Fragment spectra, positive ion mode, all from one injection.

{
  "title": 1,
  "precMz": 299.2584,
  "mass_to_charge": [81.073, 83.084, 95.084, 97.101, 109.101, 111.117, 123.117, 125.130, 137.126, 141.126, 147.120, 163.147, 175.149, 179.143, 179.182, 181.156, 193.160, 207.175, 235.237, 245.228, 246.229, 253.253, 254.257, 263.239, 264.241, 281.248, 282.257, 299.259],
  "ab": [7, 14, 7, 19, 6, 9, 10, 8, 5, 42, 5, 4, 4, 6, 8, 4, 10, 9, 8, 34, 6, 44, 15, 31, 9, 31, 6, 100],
  "ann": ["", "C6H11+", "", "C7H13+", "C8H13+", "C8H15+", "C9H15+", "", "", "C9H17O+", "", "C12H19+", "", "", "", "", "", "", "", "", "", "C17H33O+ (CH2O2 lost)", "", "", "", "C18H33O2+ (H2O lost)", "", "C18H35O3+ precursor"]
}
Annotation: The ion is C18H35O3+. This scan alone may not settle the call. (p = 0.98). Retention 339 s.

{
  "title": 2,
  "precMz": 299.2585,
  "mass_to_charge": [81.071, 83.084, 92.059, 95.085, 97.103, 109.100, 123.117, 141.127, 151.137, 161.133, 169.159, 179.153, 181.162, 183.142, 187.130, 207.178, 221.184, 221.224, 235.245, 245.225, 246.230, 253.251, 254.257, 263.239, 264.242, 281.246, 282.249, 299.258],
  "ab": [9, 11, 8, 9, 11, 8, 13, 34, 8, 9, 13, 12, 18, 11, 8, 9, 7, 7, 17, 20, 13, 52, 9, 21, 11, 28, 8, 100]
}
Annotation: The ion is C18H35O3+. Retention 340 s.

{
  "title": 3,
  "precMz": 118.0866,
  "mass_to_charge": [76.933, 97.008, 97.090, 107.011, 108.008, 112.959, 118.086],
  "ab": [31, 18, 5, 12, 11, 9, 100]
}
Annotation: Best ion formula, uncertain: C5H12NO2+. Retention 345 s.

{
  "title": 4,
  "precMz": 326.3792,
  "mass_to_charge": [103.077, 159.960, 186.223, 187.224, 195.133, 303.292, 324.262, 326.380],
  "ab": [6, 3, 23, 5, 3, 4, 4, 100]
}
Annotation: [M]+ of C22H48N; a weak lead is Didecyl-dimethylammonium, CCCCCCCCCC[N+](C)(C)CCCCCCCCCC or something close to it. Retention 348 s.

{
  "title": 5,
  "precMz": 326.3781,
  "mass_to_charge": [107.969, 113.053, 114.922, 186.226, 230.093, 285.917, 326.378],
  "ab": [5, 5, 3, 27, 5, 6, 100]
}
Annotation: Best ion formula, uncertain: C22H48N+. Retention 349 s.

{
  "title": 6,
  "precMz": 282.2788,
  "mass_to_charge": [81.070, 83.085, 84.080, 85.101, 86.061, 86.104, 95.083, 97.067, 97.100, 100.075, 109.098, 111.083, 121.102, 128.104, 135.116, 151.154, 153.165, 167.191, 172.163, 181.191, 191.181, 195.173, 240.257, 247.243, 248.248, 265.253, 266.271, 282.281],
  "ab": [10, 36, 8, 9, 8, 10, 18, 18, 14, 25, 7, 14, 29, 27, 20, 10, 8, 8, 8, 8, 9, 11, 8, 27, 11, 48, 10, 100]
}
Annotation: The ion is C18H36NO+. Retention 380 s.

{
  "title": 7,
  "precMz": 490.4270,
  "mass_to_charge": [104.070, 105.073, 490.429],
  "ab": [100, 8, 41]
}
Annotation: Ranked ion formulas (unconfirmed): C31H56NO3+, score 0.37. Fragments with one fitting formula: 104.070 C4H10NO2+. Retention 390 s.

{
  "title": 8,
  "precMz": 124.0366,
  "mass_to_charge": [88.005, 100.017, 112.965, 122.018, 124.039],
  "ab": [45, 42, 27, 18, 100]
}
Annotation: Best ion formula, uncertain: C4H7NNaO2+. This scan alone may not settle the call. Retention 406 s.

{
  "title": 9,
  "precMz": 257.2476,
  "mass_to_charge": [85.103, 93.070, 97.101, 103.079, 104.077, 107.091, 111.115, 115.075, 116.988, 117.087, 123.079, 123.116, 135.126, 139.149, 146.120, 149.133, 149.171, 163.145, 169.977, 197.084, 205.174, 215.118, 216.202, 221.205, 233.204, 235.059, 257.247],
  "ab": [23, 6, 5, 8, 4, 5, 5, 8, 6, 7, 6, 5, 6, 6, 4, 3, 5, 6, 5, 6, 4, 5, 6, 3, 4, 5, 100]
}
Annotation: Likely formula C16H32O2 ([M+H]+, ion C16H33O2+). Retention 409 s.

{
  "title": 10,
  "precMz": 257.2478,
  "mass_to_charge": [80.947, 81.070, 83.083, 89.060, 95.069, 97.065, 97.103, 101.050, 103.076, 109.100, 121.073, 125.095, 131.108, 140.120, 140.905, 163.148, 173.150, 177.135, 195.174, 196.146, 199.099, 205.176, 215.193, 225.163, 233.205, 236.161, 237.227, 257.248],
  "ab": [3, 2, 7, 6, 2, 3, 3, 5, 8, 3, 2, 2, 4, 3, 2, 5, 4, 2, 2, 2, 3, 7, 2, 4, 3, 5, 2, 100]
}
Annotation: Likely formula C16H32O2 ([M+H]+, ion C16H33O2+). Retention 410 s.

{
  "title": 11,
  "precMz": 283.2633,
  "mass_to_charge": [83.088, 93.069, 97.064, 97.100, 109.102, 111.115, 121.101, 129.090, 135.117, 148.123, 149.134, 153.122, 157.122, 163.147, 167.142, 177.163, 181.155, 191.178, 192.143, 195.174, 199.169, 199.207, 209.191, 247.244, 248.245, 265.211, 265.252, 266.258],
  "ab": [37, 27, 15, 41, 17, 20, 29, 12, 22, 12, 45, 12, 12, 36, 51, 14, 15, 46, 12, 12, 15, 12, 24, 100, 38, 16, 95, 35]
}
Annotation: The ion is C18H35O2+. This scan alone may not settle the call. Retention 417 s.

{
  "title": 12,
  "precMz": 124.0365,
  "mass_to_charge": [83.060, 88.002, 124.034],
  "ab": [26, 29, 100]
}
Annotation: Best ion formula, uncertain: C4H7NNaO2+. This scan alone may not settle the call. Retention 430 s.

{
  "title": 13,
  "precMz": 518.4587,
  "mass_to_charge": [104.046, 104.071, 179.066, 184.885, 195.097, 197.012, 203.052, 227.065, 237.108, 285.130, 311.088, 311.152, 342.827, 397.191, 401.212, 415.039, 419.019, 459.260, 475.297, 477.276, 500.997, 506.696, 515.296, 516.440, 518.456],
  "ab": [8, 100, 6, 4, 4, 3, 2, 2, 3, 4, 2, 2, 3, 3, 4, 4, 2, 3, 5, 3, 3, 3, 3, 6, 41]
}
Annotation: Ranked ion formulas (unconfirmed): C33H60NO3+, score 0.35. Fragments with one fitting formula: 104.071 C4H10NO2+. Retention 432 s.

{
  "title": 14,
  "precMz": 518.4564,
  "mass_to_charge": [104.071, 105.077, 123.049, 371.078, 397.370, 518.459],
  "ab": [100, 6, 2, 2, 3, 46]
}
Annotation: Ranked ion formulas (unconfirmed): C33H60NO3+, score 0.41. Fragments with one fitting formula: 104.071 C4H10NO2+. Retention 432 s.

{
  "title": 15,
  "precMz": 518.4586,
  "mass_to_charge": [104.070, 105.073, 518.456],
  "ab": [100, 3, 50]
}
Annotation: Ranked ion formulas (unconfirmed): C33H60NO3+, score 0.64. If right, neutral C33H59NO3, [M+H]+. Fragments with one fitting formula: 104.070 C4H10NO2+. Retention 434 s.

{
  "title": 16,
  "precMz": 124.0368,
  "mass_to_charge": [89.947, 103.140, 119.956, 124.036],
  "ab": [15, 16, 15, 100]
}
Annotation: Best ion formula, uncertain: C4H7NNaO2+. This scan alone may not settle the call. Retention 436 s.

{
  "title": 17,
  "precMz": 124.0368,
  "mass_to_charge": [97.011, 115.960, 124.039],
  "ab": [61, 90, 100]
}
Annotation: Best ion formula, uncertain: C4H7NNaO2+. This scan alone may not settle the call. Retention 438 s.

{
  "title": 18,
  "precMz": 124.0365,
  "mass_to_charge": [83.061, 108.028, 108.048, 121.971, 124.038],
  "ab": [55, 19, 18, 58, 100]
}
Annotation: Best ion formula, uncertain: C4H7NNaO2+. This scan alone may not settle the call. Retention 443 s.

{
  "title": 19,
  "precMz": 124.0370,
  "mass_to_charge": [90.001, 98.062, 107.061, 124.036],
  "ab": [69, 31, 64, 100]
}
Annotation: Best ion formula, uncertain: C4H7NNaO2+. This scan alone may not settle the call. Retention 444 s.
